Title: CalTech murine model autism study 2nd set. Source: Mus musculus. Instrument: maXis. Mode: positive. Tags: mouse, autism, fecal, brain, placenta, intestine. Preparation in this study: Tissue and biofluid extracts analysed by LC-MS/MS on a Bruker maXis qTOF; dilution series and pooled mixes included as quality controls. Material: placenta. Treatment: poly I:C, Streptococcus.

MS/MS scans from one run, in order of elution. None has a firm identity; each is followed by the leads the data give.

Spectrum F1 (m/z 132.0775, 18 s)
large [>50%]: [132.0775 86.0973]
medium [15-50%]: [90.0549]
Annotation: Ion formula C4H10N3O2+; adduct and structure open.

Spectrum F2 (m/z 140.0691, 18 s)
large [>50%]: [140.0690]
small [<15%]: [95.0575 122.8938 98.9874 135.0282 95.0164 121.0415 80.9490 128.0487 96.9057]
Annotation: Tentative composition C5H11NNaO2+. Another ion of the same compound would help confirm this.

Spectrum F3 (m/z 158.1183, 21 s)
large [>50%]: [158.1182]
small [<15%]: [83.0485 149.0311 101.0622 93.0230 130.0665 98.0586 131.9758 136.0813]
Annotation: Tentative composition C8H16NO2+.

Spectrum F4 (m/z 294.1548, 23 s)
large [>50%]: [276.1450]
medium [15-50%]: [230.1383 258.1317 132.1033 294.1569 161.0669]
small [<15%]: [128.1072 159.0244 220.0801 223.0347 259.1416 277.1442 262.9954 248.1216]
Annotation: Likely formula C12H23NO7 ([M+H]+, ion C12H24NO7+). (p = 0.74).
Fragment ions: 128.1072 = C7H14NO+; 132.1033 = C6H14NO2+; 230.1383 = C11H20NO4+ (loss of CH2O2 + H2O); 276.1450 = C12H22NO6+ (loss of H2O); 294.1569 = C12H24NO7+ (precursor)

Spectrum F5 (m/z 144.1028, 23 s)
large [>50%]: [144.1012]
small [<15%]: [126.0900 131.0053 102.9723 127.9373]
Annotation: Tentative composition C7H14NO2+. A better scan would help confirm this.

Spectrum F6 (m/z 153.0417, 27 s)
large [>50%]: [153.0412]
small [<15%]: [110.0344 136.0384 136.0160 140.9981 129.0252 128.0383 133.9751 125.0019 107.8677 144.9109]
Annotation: Likely formula C5H4N4O2 ([M+H]+, ion C5H5N4O2+). (p = 0.82).
Structure candidates for C5H4N4O2 [M+H]+, most likely first: Oxypurinol, O=c1nc2[nH][nH]cc-2c(=O)[nH]1, p=0.49; 7-hydroxy-1H-pyrazolo[5,4-d]pyrimidin-4-one, O=c1ncn(O)c2[nH]ncc12, p=0.03; none of these, p=0.48
Fragment ions: 110.0344 = C4H4N3O+ (loss of HNCO); 153.0412 = C5H5N4O2+ (precursor)

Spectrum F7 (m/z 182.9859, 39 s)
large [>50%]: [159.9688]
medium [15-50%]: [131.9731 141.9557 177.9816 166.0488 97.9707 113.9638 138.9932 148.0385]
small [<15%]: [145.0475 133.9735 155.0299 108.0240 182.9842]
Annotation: Reads as inorganic or metal-containing ion. (p = 0.80)

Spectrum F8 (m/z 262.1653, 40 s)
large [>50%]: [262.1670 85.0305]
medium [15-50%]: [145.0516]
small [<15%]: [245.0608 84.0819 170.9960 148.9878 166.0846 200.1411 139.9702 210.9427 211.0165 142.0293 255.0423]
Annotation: Tentative composition C12H24NO5+. A better scan would help confirm this.
